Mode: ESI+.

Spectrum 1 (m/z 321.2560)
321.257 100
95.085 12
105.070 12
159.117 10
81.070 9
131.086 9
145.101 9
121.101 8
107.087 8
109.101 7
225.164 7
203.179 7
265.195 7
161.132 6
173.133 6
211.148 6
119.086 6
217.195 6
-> Best ion formula, uncertain: C24H33+. This spectrum alone may not be enough to confirm it. Retention time: 5.0 min.
Assigned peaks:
  m/z 321.257 precursor
  m/z 265.195 C20H25+
  m/z 225.164 C17H21+
  m/z 217.195 C16H25+
  m/z 211.148 C16H19+
  m/z 203.179 C15H23+
  m/z 173.133 C13H17+
  m/z 161.132 C12H17+
  m/z 159.117 C12H15+
  m/z 145.101 C11H13+
  m/z 131.086 C10H11+
  m/z 121.101 C9H13+
  m/z 119.086 C9H11+
  m/z 109.101 C8H13+
  m/z 107.087 C8H11+
  m/z 105.070 C8H9+
  m/z 95.085 C7H11+
  m/z 81.070 C6H9+

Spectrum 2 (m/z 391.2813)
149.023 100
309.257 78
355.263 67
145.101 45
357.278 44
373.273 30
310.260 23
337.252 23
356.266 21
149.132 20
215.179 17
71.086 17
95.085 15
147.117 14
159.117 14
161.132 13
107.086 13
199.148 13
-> Likely 12-Ketolithocholic acid, CC(CCC(=O)O)C1CCC2C3CCC4CC(O)CCC4(C)C3CC(=O)C12C or a close isomer (C24H38O4, [M+H]+). Likely class: Steroids and steroid derivatives. Retention time: 5.0 min.
Candidates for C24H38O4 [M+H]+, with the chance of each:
  12-Ketolithocholic acid, CC(CCC(=O)O)C1CCC2C3CCC4CC(O)CCC4(C)C3CC(=O)C12C (0.28)
  3beta-Hydroxy-11-oxo-5beta-cholan-24-oic Acid, CC(CCC(=O)O)C1CCC2C3CCC4CC(O)CCC4(C)C3C(=O)CC12C (0.07)
  7beta-Hydroxy-12-oxo-5beta-cholan-24-oic Acid, CC(CCC(=O)O)C1CCC2C3C(O)CC4CCCCC4(C)C3CC(=O)C12C (0.04)
  3alpha,7beta-Dihydroxy-5beta-chol-22-en-24-oic Acid, CC(C=CC(=O)O)C1CCC2C3C(O)CC4CC(O)CCC4(C)C3CCC12C (0.03)
  not listed (0.58)
Assigned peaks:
  m/z 373.273 C24H37O3+
  m/z 355.263 C24H35O2+
  m/z 337.252 C24H33O+
  m/z 309.257 C23H33+
  m/z 215.179 C16H23+
  m/z 199.148 C15H19+
  m/z 161.132 C12H17+
  m/z 159.117 C12H15+
  m/z 149.132 C11H17+
  m/z 149.023 C8H5O3+
  m/z 147.117 C11H15+
  m/z 145.101 C11H13+
  m/z 107.086 C8H11+
  m/z 95.085 C7H11+
  m/z 71.086 C5H11+

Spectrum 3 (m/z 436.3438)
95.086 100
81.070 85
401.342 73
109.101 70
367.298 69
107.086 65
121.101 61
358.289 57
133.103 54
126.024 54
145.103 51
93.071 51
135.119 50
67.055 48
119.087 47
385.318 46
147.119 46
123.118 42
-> Best ion formula, uncertain: C26H46NO4+. Retention time: 5.0 min.
Assigned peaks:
  m/z 121.101 C9H13+
  m/z 109.101 C8H13+
  m/z 107.086 C8H11+
  m/z 95.086 C7H11+
  m/z 93.071 C7H9+
  m/z 81.070 C6H9+
  m/z 67.055 C5H7+

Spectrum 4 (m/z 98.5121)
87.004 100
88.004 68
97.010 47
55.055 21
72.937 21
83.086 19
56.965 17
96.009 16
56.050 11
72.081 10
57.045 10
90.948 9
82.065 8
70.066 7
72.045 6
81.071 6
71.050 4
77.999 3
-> No confident formula. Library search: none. Retention time: 5.0 min.

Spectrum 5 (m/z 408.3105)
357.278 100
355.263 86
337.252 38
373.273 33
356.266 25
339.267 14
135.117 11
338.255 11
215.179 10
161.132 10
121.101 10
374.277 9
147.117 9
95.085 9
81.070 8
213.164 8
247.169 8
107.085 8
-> Composition C24H42NO4+; not identified further. Likely class: Steroids and steroid derivatives. Retention time: 5.0 min.
Assigned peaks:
  m/z 373.273 C24H37O3+
  m/z 355.263 C24H35O2+
  m/z 337.252 C24H33O+
  m/z 247.169 C16H23O2+
  m/z 215.179 C16H23+
  m/z 213.164 C16H21+
  m/z 161.132 C12H17+
  m/z 147.117 C11H15+
  m/z 135.117 C10H15+
  m/z 121.101 C9H13+
  m/z 107.085 C8H11+
  m/z 95.085 C7H11+
  m/z 81.070 C6H9+

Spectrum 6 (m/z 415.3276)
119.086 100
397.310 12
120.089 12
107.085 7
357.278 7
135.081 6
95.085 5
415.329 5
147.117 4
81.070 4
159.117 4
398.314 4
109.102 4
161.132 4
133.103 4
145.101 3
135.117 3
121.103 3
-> Small ions: 119.086 C9H11+, 107.085 C8H11+, 95.085 C7H11+. No confident formula. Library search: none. Retention time: 5.1 min.

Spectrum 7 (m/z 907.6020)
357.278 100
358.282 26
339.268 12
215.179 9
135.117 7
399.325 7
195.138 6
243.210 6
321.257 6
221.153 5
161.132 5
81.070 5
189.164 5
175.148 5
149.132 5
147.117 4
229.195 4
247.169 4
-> Small ions: 135.117 C10H15+, 81.070 C6H9+. No confident formula. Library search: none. Retention time: 5.1 min.

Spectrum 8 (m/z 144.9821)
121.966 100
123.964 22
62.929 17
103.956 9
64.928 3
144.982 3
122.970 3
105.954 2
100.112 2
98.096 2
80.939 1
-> Reads as inorganic or metal-containing ion. Retention time: 5.1 min.

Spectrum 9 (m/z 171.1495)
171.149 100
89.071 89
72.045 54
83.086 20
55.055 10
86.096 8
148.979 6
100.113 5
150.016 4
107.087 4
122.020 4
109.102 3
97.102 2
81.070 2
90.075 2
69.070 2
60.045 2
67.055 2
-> C9H19N2O+; most likely C9H18N2O as [M+H]+. No structure assigned. Retention time: 5.1 min.
Candidates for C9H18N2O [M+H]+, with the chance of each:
  3-Cyclohexyl-1,1-dimethylurea, CN(C)C(=O)NC1CCCCC1 (0.16)
  not listed (0.84)
Assigned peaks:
  m/z 171.149 precursor
  m/z 107.087 C8H11+
  m/z 100.113 C6H14N+
  m/z 89.071 C3H9N2O+
  m/z 86.096 C5H12N+
  m/z 83.086 C6H11+
  m/z 72.045 C3H6NO+
  m/z 55.055 C4H7+

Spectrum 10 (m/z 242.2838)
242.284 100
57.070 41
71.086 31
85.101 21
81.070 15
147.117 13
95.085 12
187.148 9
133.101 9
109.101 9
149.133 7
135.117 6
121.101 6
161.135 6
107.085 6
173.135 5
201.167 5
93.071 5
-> Composition C16H36N+; not identified further. Retention time: 5.1 min.

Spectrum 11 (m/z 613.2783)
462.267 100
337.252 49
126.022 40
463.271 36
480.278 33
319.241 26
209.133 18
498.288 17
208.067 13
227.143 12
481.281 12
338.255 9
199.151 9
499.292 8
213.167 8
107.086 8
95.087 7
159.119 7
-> Tentatively 3-Sulfocholyltaurine, CC(CCC(=O)NCCS(=O)(=O)O)C1CCC2C3C(O)CC4CC(OS(=O)(=O)O)CCC4(C)C3CC(O)C12C or a related isomer (C26H45NO10S2, [M+NH4]+). Likely class: Steroids and steroid derivatives. Retention time: 5.1 min.
Candidates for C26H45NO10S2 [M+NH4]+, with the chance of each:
  3-Sulfocholyltaurine, CC(CCC(=O)NCCS(=O)(=O)O)C1CCC2C3C(O)CC4CC(OS(=O)(=O)O)CCC4(C)C3CC(O)C12C (0.28)
  CC(CCC(=O)NCCS(=O)(=O)O)C1CCC2C3C(OS(=O)(=O)O)CC4CC(O)CCC4(C)C3CC(O)C12C (0.14)
  CC(CCC(=O)NCCS(=O)(=O)O)C1CCC2C3C(O)CC4CC(O)CCC4(C)C3CC(OS(=O)(=O)O)C12C (in silico) (0.03)
  not listed (0.55)
Assigned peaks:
  m/z 498.288 C23H48NO6S2+
  m/z 227.143 C16H19O+
  m/z 213.167 C13H25S+
  m/z 199.151 C12H23S+
  m/z 159.119 C9H19S+
  m/z 126.022 C2H8NO3S+
  m/z 107.086 C8H11+
  m/z 95.087 C7H11+

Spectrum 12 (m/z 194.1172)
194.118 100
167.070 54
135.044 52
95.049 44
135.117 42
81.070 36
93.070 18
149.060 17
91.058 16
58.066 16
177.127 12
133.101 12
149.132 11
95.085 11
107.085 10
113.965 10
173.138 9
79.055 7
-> Composition C11H16NO2+; not identified further. Retention time: 5.1 min.
Assigned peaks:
  m/z 194.118 precursor
  m/z 149.060 C9H9O2+
  m/z 135.117 C10H15+
  m/z 135.044 C8H7O2+
  m/z 133.101 C10H13+
  m/z 107.085 C8H11+
  m/z 95.085 C7H11+
  m/z 95.049 C6H7O+
  m/z 93.070 C7H9+
  m/z 81.070 C6H9+
  m/z 79.055 C6H7+
  m/z 58.066 C3H8N+

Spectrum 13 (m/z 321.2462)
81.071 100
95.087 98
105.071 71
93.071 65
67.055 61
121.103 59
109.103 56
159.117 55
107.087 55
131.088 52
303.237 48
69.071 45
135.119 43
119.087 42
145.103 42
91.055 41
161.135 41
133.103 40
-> Neutral losses: H2O to 303.237. Small ions: 107.087 C8H11+, 95.087 C7H11+, 93.071 C7H9+, 91.055 C7H7+, 81.071 C6H9+, 69.071 C5H9+, 67.055 C5H7+. Tentative formulas, best first: C17H37O3S+ (score 0.24, explains 81%). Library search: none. Retention time: 5.2 min.

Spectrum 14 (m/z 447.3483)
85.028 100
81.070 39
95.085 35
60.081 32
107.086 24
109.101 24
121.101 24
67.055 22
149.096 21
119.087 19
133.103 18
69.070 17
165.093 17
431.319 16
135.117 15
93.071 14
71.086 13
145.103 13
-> Tentatively CCCCCC=CCC=CCC=CCC=CCCCC(=O)OC(CCCCC)CC(=O)O or a related isomer (C28H46O4, [M+H]+). Retention time: 5.2 min.
Assigned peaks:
  m/z 431.319 C27H43O4+
  m/z 149.096 C10H13O+
  m/z 135.117 C10H15+
  m/z 121.101 C9H13+
  m/z 119.087 C9H11+
  m/z 109.101 C8H13+
  m/z 107.086 C8H11+
  m/z 95.085 C7H11+
  m/z 93.071 C7H9+
  m/z 85.028 C4H5O2+
  m/z 81.070 C6H9+
  m/z 71.086 C5H11+
  m/z 69.070 C5H9+
  m/z 67.055 C5H7+

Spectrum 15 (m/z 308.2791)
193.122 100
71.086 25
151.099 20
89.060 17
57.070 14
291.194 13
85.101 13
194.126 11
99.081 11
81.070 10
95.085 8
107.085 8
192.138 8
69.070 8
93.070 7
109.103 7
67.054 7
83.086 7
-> C16H38NO4+; most likely C16H34O4 as [M+NH4]+. No structure assigned. Much of the strong signal is not assigned to this ion. Retention time: 5.2 min.

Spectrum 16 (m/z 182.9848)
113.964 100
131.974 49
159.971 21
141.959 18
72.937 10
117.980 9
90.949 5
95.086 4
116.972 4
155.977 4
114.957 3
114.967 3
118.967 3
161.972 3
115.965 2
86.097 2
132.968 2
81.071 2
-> Reads as inorganic or metal-containing ion. Retention time: 5.2 min.

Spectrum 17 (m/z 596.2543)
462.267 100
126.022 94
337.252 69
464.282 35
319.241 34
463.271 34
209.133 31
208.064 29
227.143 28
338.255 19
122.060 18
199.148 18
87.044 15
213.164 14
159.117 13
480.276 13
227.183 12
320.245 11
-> Tentatively 3-Sulfocholyltaurine, CC(CCC(=O)NCCS(=O)(=O)O)C1CCC2C3C(O)CC4CC(OS(=O)(=O)O)CCC4(C)C3CC(O)C12C or a related isomer (C26H45NO10S2, [M+H]+). Likely class: Steroids and steroid derivatives. Retention time: 5.3 min.
Candidates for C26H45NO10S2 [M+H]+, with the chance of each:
  3-Sulfocholyltaurine, CC(CCC(=O)NCCS(=O)(=O)O)C1CCC2C3C(O)CC4CC(OS(=O)(=O)O)CCC4(C)C3CC(O)C12C (0.17)
  CC(CCC(=O)NCCS(=O)(=O)O)C1CCC2C3C(OS(=O)(=O)O)CC4CC(O)CCC4(C)C3CC(O)C12C (0.09)
  CC(CCC(=O)NCCS(=O)(=O)O)C1CCC2C3C(OS(=O)(=O)O)C(O)C4CC(O)CCC4(C)C3CCC12C (0.05)
  not listed (0.69)
Assigned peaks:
  m/z 337.252 C24H33O+
  m/z 319.241 C24H31+
  m/z 227.183 C14H27S+
  m/z 227.143 C16H19O+
  m/z 213.164 C16H21+
  m/z 209.133 C16H17+
  m/z 208.064 C7H14NO4S+
  m/z 199.148 C15H19+
  m/z 159.117 C12H15+
  m/z 126.022 C2H8NO3S+
  m/z 122.060 C7H8NO+
  m/z 87.044 C4H7O2+

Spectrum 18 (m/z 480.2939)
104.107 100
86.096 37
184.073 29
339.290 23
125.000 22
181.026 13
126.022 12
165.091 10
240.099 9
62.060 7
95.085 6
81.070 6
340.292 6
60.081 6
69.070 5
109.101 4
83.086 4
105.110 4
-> Best ion formula, uncertain: C26H42NO7+. This spectrum alone may not be enough to confirm it. Retention time: 5.3 min.
Assigned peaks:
  m/z 339.290 C21H39O3+
  m/z 165.091 C10H13O2+
  m/z 109.101 C8H13+
  m/z 104.107 C5H14NO+
  m/z 95.085 C7H11+
  m/z 86.096 C5H12N+
  m/z 83.086 C6H11+
  m/z 81.070 C6H9+
  m/z 69.070 C5H9+
  m/z 62.060 C2H8NO+
  m/z 60.081 C3H10N+

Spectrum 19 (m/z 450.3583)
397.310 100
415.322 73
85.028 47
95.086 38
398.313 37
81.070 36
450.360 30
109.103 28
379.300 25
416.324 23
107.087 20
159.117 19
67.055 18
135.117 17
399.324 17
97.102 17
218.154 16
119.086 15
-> Best ion formula, uncertain: C27H48NO4+. Retention time: 5.3 min.
Assigned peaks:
  m/z 450.360 precursor
  m/z 415.322 C27H43O3+
  m/z 397.310 C27H41O2+
  m/z 379.300 C27H39O+
  m/z 218.154 C14H20NO+
  m/z 159.117 C12H15+
  m/z 135.117 C10H15+
  m/z 119.086 C9H11+
  m/z 109.103 C8H13+
  m/z 107.087 C8H11+
  m/z 97.102 C7H13+
  m/z 95.086 C7H11+
  m/z 85.028 C4H5O2+
  m/z 81.070 C6H9+
  m/z 67.055 C5H7+

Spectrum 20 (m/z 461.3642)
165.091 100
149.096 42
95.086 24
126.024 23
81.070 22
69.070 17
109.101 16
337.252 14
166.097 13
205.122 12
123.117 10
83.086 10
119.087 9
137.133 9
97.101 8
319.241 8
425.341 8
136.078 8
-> C29H49O4+; most likely C29H48O4 as [M+H]+. No structure assigned. Likely class: Prenol lipids. Retention time: 5.3 min.
Candidates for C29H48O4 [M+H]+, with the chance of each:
  13'-carboxy-alpha-tocopherol, Cc1c(C)c2c(c(C)c1O)CCC(C)(CCCC(C)CCCC(C)CCCC(C)C(=O)O)O2 (0.25)
  CC(=CCCC(C)(O)CCc1c(C)c(O)c(C)c(C)c1O)CCC=C(C)CCCC(C)(C)O (0.04)
  not listed (0.71)
Assigned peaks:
  m/z 425.341 C29H45O2+
  m/z 205.122 C13H17O2+
  m/z 165.091 C10H13O2+
  m/z 149.096 C10H13O+
  m/z 137.133 C10H17+
  m/z 123.117 C9H15+
  m/z 109.101 C8H13+
  m/z 97.101 C7H13+
  m/z 95.086 C7H11+
  m/z 83.086 C6H11+
  m/z 81.070 C6H9+
  m/z 69.070 C5H9+

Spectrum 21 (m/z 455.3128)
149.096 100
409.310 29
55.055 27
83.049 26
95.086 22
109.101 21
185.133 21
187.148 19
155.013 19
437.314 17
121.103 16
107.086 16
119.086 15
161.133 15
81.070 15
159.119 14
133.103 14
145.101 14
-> Neutral losses: CH2O2 to 409.310. Small ions: 161.133 C12H17+, 145.101 C11H13+, 121.103 C9H13+, 119.086 C9H11+, 109.101 C8H13+, 107.086 C8H11+, 95.086 C7H11+, 81.070 C6H9+, 55.055 C4H7+. No confident formula. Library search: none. Retention time: 5.3 min.

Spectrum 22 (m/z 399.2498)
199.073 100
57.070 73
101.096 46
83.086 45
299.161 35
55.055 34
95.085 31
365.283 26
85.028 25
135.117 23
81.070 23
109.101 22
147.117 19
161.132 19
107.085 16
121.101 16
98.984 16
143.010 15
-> Tentatively Tri(butoxyethyl)phosphate, CCCCOCCOP(=O)(OCCOCCCC)OCCOCCCC (C18H39O7P, [M+H]+). Retention time: 5.3 min.
Candidates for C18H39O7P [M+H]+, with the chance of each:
  Tri(butoxyethyl)phosphate, CCCCOCCOP(=O)(OCCOCCCC)OCCOCCCC (0.66)
  tris[2-(2-methylpropoxy)ethyl] phosphate, CC(C)COCCOP(=O)(OCCOCC(C)C)OCCOCC(C)C (0.03)
  tris(2-butan-2-yloxyethyl) phosphate, CCC(C)OCCOP(=O)(OCCOC(C)CC)OCCOC(C)CC (0.03)
  not listed (0.28)
Assigned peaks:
  m/z 299.161 C12H28O6P+
  m/z 199.073 C6H16O5P+
  m/z 161.132 C12H17+
  m/z 147.117 C11H15+
  m/z 143.010 C2H8O5P+
  m/z 135.117 C10H15+
  m/z 121.101 C9H13+
  m/z 109.101 C8H13+
  m/z 107.085 C8H11+
  m/z 101.096 C6H13O+
  m/z 98.984 H4O4P+
  m/z 95.085 C7H11+
  m/z 85.028 C4H5O2+
  m/z 83.086 C6H11+
  m/z 81.070 C6H9+
  m/z 57.070 C4H9+
  m/z 55.055 C4H7+

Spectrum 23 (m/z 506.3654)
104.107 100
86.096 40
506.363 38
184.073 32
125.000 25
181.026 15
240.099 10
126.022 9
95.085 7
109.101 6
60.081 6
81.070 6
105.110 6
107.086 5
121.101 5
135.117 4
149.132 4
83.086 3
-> Probably LPC O-18:2, C26H52NO6P, as [M+H]+. Retention time: 5.3 min.
Assigned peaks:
  m/z 506.363 precursor
  m/z 240.099 C8H19NO5P+
  m/z 184.073 C5H15NO4P+
  m/z 181.026 C5H10O5P+
  m/z 135.117 C10H15+
  m/z 125.000 C2H6O4P+
  m/z 121.101 C9H13+
  m/z 109.101 C8H13+
  m/z 107.086 C8H11+
  m/z 104.107 C5H14NO+
  m/z 95.085 C7H11+
  m/z 86.096 C5H12N+
  m/z 81.070 C6H9+
  m/z 60.081 C3H10N+

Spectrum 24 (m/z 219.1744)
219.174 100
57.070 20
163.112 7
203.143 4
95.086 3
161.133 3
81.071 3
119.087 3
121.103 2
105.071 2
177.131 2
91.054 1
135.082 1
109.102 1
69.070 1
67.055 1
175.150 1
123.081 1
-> C15H23O+; most likely C15H22O as [M+H]+. No structure assigned. Retention time: 5.4 min.
Candidates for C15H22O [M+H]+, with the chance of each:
  3,5-Di-tert-butylbenzaldehyde, CC(C)(C)c1cc(C=O)cc(C(C)(C)C)c1 (0.20)
  not listed (0.80)
Assigned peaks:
  m/z 219.174 precursor
  m/z 203.143 C14H19O+
  m/z 163.112 C11H15O+
  m/z 161.133 C12H17+
  m/z 123.081 C8H11O+
  m/z 119.087 C9H11+
  m/z 109.102 C8H13+
  m/z 105.071 C8H9+
  m/z 95.086 C7H11+
  m/z 91.054 C7H7+
  m/z 81.071 C6H9+
  m/z 69.070 C5H9+
  m/z 67.055 C5H7+
  m/z 57.070 C4H9+

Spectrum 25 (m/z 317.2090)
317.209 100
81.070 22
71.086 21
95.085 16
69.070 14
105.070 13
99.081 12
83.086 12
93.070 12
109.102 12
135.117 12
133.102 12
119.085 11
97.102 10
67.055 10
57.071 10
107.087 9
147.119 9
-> C18H30NaO3+; most likely C18H30O3 as [M+Na]+. No structure assigned. Retention time: 5.4 min.
Assigned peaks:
  m/z 317.209 precursor
  m/z 135.117 C10H15+
  m/z 133.102 C10H13+
  m/z 119.085 C9H11+
  m/z 109.102 C8H13+
  m/z 107.087 C8H11+
  m/z 105.070 C8H9+
  m/z 99.081 C6H11O+
  m/z 97.102 C7H13+
  m/z 95.085 C7H11+
  m/z 93.070 C7H9+
  m/z 83.086 C6H11+
  m/z 81.070 C6H9+
  m/z 71.086 C5H11+
  m/z 69.070 C5H9+
  m/z 67.055 C5H7+
  m/z 57.071 C4H9+

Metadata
Organism or sample type: Mus musculus
MS platform: Q-Exactive
Preparation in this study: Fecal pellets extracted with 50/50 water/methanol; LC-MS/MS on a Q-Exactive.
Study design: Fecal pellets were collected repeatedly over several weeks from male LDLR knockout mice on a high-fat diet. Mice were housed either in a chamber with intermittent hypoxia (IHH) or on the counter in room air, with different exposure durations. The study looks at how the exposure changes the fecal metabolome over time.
Run details: genotype: LDLR knockout; medium: high-fat diet; extract: 50/50 water/methanol; dose: 4 weeks; cage: 10; treatment: intermittent hypoxia (IHH); latitude and longitude as deposited: 32.84 N, 117.26 W; time: collection 7; material: feces; setting: In chamber
Data set: Mouse Fecal Metabolites
